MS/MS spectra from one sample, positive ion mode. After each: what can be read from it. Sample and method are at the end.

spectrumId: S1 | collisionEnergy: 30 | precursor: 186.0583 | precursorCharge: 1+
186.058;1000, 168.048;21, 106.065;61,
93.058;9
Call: Ion formula probably C8H12NO2S+. The call may need more than this one scan. Confidence 0.58. RT 7.9 min.
Peak assignments: m/z 93.058 C6H7N+•; m/z 106.065 C7H8N+ (CH4O2S lost); m/z 168.048 C8H10NOS+ (H2O lost); m/z 186.058 C8H12NO2S+ precursor

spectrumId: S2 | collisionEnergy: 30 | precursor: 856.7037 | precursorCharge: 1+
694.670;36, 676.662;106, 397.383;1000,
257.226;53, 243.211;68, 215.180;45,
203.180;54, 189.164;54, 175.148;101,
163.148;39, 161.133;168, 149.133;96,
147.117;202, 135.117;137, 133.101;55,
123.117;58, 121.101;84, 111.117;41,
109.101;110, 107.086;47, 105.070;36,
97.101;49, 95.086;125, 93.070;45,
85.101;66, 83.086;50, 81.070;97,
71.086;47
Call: [M+NH4]+ of C53H90O7; a weak lead is CCCCCCC=CCC=CCCCCCCC(=O)OCC1OC(OC2CCC3(C)C(=CCC4C3CCC3(C)C(C(C)CCC(CC)C(C)C)CCC43)C2)C(O)C(O)C1O or something close to it. Class: Steroids and steroid derivatives. Confidence 0.52. RT 7.9 min.
Ranked candidates for C53H90O7 [M+NH4]+: CCCCCCC=CCC=CCCCCCCC(=O)OCC1OC(OC2CCC3(C)C(=CCC4C3CCC3(C)C(C(C)CCC(CC)C(C)C)CCC43)C2)C(O)C(O)C1O: 21%; CCCCCC=CCC=CCCCCCCCC(=O)OC1C(O)C(CO)OC(OC2CCC3(C)C(=CCC4C3CCC3(C)C(C(C)CCC(CC)C(C)C)CCC43)C2)C1O: 5%; not listed: 74%
Peak assignments: m/z 71.086 C5H11+; m/z 81.070 C6H9+; m/z 83.086 C6H11+; m/z 85.101 C6H13+; m/z 93.070 C7H9+; m/z 95.086 C7H11+; m/z 97.101 C7H13+; m/z 107.086 C8H11+; m/z 109.101 C8H13+; m/z 111.117 C8H15+; m/z 123.117 C9H15+; m/z 133.101 C10H13+; m/z 135.117 C10H15+; m/z 147.117 C11H15+; m/z 149.133 C11H17+; m/z 161.133 C12H17+; m/z 175.148 C13H19+; m/z 189.164 C14H21+; m/z 203.180 C15H23+; m/z 215.180 C16H23+; m/z 243.211 C18H27+; m/z 257.226 C19H29+; m/z 397.383 C29H49+; m/z 676.662 C44H86NO3+

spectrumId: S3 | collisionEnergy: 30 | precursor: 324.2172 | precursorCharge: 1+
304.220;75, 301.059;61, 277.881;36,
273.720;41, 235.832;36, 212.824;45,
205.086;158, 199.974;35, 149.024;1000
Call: Likely Dipentyl phthalate, CCCCCOC(=O)c1ccccc1C(=O)OCCCCC or a close isomer (C18H26O4, [M+NH4]+). Class: Benzene and substituted derivatives. This scan alone may not settle the call. Confidence 0.75. RT 7.9 min.
Peak assignments: m/z 149.024 C8H5O3+

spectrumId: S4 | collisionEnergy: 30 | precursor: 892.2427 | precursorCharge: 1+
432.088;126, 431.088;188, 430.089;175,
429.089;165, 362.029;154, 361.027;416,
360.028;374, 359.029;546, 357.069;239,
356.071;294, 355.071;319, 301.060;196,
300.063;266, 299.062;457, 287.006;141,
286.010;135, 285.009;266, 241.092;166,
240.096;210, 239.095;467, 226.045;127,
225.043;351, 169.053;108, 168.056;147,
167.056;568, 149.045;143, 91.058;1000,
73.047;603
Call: Reads as siloxane background ion. Confidence 0.95. RT 7.9 min.

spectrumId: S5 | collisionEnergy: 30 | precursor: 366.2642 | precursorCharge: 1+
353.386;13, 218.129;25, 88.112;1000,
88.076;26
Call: Ion formula probably C21H36NO4+. Confidence 0.52. RT 7.9 min.
Peak assignments: m/z 88.112 C5H14N+

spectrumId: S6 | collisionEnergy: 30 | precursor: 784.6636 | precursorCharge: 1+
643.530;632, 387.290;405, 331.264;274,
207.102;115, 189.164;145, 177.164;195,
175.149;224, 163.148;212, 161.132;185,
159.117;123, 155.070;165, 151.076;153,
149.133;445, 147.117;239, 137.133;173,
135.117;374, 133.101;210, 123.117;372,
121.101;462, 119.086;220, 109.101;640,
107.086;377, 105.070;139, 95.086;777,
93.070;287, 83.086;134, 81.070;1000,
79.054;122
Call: Ion formula probably C53H86NO3+. Confidence 0.58. RT 7.9 min.
Peak assignments: m/z 79.054 C6H7+; m/z 81.070 C6H9+; m/z 83.086 C6H11+; m/z 93.070 C7H9+; m/z 95.086 C7H11+; m/z 105.070 C8H9+; m/z 107.086 C8H11+; m/z 109.101 C8H13+; m/z 119.086 C9H11+; m/z 123.117 C9H15+; m/z 133.101 C10H13+; m/z 135.117 C10H15+; m/z 137.133 C10H17+; m/z 147.117 C11H15+; m/z 149.133 C11H17+; m/z 151.076 C9H11O2+; m/z 155.070 C8H11O3+; m/z 159.117 C12H15+; m/z 161.132 C12H17+; m/z 163.148 C12H19+; m/z 175.149 C13H19+; m/z 177.164 C13H21+; m/z 189.164 C14H21+; m/z 207.102 C12H15O3+; m/z 331.264 C22H35O2+; m/z 387.290 C25H39O3+

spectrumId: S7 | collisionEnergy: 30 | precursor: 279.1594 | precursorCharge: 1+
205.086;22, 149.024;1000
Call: [M+H]+ of C16H22O4; a weak lead is Dibutyl phthalate, CCCCOC(=O)c1ccccc1C(=O)OCCCC or something close to it. Confidence 0.61. RT 7.9 min.
Ranked candidates for C16H22O4 [M+H]+: Dibutyl phthalate, CCCCOC(=O)c1ccccc1C(=O)OCCCC: 48%; Diisobutyl phthalate, CC(C)COC(=O)c1ccccc1C(=O)OCC(C)C: 7%; Octyl hydrogen phthalate, CCCCCCCCOC(=O)c1ccccc1C(=O)O: 6%; not listed: 39%
Peak assignments: m/z 149.024 C8H5O3+

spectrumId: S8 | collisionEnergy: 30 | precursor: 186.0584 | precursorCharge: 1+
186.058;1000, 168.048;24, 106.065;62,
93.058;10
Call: Ion formula probably C8H12NO2S+. The call may need more than this one scan. Confidence 0.78. RT 7.9 min.
Peak assignments: m/z 93.058 C6H7N+•; m/z 106.065 C7H8N+ (CH4O2S lost); m/z 168.048 C8H10NOS+ (H2O lost); m/z 186.058 C8H12NO2S+ precursor

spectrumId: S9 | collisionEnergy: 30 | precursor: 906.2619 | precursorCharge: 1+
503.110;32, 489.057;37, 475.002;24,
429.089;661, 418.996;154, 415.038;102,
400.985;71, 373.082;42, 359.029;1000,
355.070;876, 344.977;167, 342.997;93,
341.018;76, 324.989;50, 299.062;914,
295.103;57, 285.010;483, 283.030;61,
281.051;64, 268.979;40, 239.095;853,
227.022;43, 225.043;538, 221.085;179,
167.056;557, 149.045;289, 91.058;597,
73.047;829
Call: Reads as siloxane background ion. Confidence 0.95. RT 8.0 min.

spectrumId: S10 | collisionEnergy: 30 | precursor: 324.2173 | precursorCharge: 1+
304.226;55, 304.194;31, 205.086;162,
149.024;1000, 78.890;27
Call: Likely Dipentyl phthalate, CCCCCOC(=O)c1ccccc1C(=O)OCCCCC or a close isomer (C18H26O4, [M+NH4]+). Class: Benzene and substituted derivatives. Confidence 0.83. RT 8.0 min.
Peak assignments: m/z 149.024 C8H5O3+

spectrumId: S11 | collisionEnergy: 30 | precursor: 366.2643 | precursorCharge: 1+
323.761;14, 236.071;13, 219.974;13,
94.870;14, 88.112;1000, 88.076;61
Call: Ion formula probably C21H36NO4+. Confidence 0.78. RT 8.0 min.
Peak assignments: m/z 88.076 C4H10NO+; m/z 88.112 C5H14N+

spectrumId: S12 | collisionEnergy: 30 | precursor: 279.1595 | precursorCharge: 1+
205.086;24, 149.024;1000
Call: [M+H]+ of C16H22O4; a weak lead is Dibutyl phthalate, CCCCOC(=O)c1ccccc1C(=O)OCCCC or something close to it. Class: Benzene and substituted derivatives. Confidence 0.61. RT 8.0 min.
Ranked candidates for C16H22O4 [M+H]+: Dibutyl phthalate, CCCCOC(=O)c1ccccc1C(=O)OCCCC: 48%; Diisobutyl phthalate, CC(C)COC(=O)c1ccccc1C(=O)OCC(C)C: 6%; Octyl hydrogen phthalate, CCCCCCCCOC(=O)c1ccccc1C(=O)O: 5%; Butyl isobutyl phthalate, CCCCOC(=O)c1ccccc1C(=O)OCC(C)C: 3%; not listed: 38%
Peak assignments: m/z 149.024 C8H5O3+

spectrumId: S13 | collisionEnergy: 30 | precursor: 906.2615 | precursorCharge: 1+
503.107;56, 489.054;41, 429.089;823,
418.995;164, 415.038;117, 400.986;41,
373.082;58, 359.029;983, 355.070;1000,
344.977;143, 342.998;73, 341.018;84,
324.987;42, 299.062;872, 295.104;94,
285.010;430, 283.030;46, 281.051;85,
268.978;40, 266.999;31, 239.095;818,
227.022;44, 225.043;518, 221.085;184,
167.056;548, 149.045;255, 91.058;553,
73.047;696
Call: Reads as siloxane background ion. Confidence 0.95. RT 8.0 min.

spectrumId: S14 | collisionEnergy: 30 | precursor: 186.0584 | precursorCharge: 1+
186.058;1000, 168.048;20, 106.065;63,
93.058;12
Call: Ion formula probably C8H12NO2S+. The call may need more than this one scan. Confidence 0.82. RT 8.0 min.
Peak assignments: m/z 93.058 C6H7N+•; m/z 106.065 C7H8N+ (CH4O2S lost); m/z 168.048 C8H10NOS+ (H2O lost); m/z 186.058 C8H12NO2S+ precursor

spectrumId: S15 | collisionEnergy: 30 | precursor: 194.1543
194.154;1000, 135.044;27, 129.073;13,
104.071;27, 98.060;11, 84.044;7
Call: Ion formula probably C12H20NO+. The call may need more than this one scan. RT 8.0 min.

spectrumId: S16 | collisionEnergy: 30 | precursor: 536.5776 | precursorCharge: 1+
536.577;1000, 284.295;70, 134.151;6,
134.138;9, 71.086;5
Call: Ion formula probably C36H74NO+. Class: Fatty Acyls. Confidence 0.83. RT 8.0 min.
Peak assignments: m/z 71.086 C5H11+; m/z 284.295 C18H38NO+; m/z 536.577 C36H74NO+ precursor

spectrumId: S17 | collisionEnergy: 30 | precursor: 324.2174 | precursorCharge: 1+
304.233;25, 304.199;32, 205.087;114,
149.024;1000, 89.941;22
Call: Likely Dipentyl phthalate, CCCCCOC(=O)c1ccccc1C(=O)OCCCCC or a close isomer (C18H26O4, [M+NH4]+). Class: Benzene and substituted derivatives. Confidence 0.83. RT 8.0 min.
Peak assignments: m/z 149.024 C8H5O3+

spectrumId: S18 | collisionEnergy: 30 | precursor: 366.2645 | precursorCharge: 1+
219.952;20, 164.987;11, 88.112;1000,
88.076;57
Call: Ion formula probably C21H36NO4+. Confidence 0.88. RT 8.0 min.
Peak assignments: m/z 88.076 C4H10NO+; m/z 88.112 C5H14N+

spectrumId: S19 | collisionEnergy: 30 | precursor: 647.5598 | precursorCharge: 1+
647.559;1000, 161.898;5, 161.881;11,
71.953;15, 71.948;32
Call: The ion is C39H76NaO5+. Another ion of the same compound would help confirm this. RT 8.0 min.

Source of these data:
Species: Arabidopsis thaliana
Mass spectrometer: Thermo Q Exactive HF hybrid Orbitrap
Material: plant tissue
Method: lipidomics, CSH C18, positive mode
Study: Arabidopsis Nit1 knockout metabolomics
Accession: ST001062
